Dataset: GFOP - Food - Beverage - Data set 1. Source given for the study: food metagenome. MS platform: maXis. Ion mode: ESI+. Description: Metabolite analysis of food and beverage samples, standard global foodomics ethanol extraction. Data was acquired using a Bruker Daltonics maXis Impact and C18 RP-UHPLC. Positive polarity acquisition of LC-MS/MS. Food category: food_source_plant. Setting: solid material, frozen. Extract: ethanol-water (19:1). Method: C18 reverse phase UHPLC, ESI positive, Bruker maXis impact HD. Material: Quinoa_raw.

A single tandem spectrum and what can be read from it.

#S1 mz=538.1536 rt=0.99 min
538.154   100 "precursor"
317.090   3 "C16H15NO6+•"
279.065   2 "C17H11O4+"
245.063   1
244.057   11 "C10H12O7+•"
188.071   4 "C11H10NO2+"
Best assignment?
Likely formula C22H29NO13 ([M+Na]+, ion C22H29NNaO13+). (p = 0.85)
